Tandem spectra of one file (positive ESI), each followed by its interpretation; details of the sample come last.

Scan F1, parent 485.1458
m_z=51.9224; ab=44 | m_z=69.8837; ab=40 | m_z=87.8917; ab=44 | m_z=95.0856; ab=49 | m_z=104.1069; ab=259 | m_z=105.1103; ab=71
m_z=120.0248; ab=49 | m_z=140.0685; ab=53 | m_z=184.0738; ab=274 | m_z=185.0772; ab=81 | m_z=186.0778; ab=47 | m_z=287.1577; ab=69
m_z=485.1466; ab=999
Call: Small ions: 104.1069 C5H14NO+, 95.0856 C7H11+. Often a marker: 104.1069 (choline); isomers are possible. No formula scored well. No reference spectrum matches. RT 5.9 min.

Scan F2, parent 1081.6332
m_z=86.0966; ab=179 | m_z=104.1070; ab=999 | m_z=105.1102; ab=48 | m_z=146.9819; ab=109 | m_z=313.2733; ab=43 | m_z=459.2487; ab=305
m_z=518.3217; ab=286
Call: Small ions: 104.1070 C5H14NO+, 86.0966 C5H12N+. Often a marker: 104.1070 (choline); isomers are possible. No formula scored well. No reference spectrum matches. RT 6.2 min.

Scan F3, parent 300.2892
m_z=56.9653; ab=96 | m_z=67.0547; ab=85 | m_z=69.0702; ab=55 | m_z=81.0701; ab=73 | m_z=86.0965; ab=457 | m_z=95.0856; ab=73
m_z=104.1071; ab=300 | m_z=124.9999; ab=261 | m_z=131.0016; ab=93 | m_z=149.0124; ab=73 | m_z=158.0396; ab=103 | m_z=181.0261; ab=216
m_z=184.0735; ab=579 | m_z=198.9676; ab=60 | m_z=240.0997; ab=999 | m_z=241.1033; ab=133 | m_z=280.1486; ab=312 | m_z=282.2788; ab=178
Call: Precursor loses H2O to 282.2788. Small ions: 104.1071 C5H14NO+, 95.0856 C7H11+, 86.0965 C5H12N+, 81.0701 C6H9+, 69.0702 C5H9+, 67.0547 C5H7+. Often a marker: 104.1071 (choline); isomers are possible. No formula scored well. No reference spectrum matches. RT 5.9 min.

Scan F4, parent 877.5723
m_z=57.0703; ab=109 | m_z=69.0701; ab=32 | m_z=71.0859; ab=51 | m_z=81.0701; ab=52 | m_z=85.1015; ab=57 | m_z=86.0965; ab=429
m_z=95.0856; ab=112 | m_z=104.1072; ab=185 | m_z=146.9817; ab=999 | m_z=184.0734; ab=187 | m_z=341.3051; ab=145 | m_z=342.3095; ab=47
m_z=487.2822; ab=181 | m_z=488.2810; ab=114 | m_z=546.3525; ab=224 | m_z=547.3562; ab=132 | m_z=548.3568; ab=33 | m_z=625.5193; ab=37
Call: Small ions: 104.1072 C5H14NO+, 95.0856 C7H11+, 86.0965 C5H12N+, 85.1015 C6H13+, 81.0701 C6H9+, 71.0859 C5H11+, 57.0703 C4H9+. Often a marker: 104.1072 (choline); isomers are possible. No formula scored well. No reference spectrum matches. RT 6.8 min.

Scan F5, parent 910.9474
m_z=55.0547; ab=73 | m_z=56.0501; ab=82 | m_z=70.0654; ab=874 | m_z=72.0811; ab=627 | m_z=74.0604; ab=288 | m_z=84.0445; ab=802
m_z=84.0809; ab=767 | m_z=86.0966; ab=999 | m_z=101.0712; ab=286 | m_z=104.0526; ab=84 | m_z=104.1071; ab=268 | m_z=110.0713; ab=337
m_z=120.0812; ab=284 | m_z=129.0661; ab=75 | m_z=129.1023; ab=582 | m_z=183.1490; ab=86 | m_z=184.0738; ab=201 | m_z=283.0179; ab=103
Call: Small ions: 129.1023 C6H13N2O+, 129.0661 C5H9N2O2+, 120.0812 C8H10N+, 110.0713 C5H8N3+, 104.1071 C5H14NO+, 101.0712 C4H9N2O+, 86.0966 C5H12N+, 84.0809 C5H10N+, 84.0445 C4H6NO+, 74.0604 C3H8NO+, 72.0811 C4H10N+, 70.0654 C4H8N+, 55.0547 C4H7+. Often a marker: 120.0812 (phenylalanine immonium), 110.0713 (histidine immonium), 104.1071 (choline); isomers are possible. No formula scored well. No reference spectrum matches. RT 5.7 min.

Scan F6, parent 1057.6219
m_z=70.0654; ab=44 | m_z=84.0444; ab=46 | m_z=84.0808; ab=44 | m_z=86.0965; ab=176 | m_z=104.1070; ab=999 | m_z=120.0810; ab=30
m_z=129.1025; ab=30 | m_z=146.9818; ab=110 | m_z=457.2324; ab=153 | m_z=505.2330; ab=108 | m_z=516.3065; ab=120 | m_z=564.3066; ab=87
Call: Probably LPC 18:3, C26H48NO7P, as [2M+Na]+. Another ion of the same compound would help confirm this. (p = 0.75). RT 5.8 min.
Annotated peaks: 516.3065 = C24H48NNaO7P+; 146.9818 = C2H5NaO4P+; 104.1070 = C5H14NO+; 86.0965 = C5H12N+; 84.0808 = C5H10N+; 84.0444 = C4H6NO+; 70.0654 = C4H8N+

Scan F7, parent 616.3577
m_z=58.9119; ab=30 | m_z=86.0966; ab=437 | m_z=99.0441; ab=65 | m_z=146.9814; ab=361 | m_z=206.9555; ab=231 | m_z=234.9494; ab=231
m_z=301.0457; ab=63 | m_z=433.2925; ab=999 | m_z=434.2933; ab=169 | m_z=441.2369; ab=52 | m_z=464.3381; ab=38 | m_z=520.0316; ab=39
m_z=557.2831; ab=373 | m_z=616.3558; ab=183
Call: Tentatively the lipid PC 21:1;O (C29H56NO9P, [M+Na]+). (p = 0.57). RT 6.7 min.
Annotated peaks: 616.3558 = C29H56NNaO9P+ (precursor); 557.2831 = C26H47NaO9P+ (loss of C3H9N); 441.2369 = C21H39NaO6P+; 433.2925 = C24H42NaO5+; 301.0457 = C10H15NaO7P+; 206.9555 = C4H2NO7P+•; 146.9814 = C2H5NaO4P+; 99.0441 = C5H7O2+; 86.0966 = C5H12N+

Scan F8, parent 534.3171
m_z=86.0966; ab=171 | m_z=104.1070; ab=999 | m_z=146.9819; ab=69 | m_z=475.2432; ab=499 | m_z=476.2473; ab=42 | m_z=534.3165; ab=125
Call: Tentatively the lipid LPC 16:0;O (C24H50NO8P, [M+Na]+). (p = 0.97). RT 5.8 min.
Annotated peaks: 534.3165 = C24H50NNaO8P+ (precursor); 475.2432 = C21H41NaO8P+ (loss of C3H9N); 146.9819 = C2H5NaO4P+; 104.1070 = C5H14NO+; 86.0966 = C5H12N+
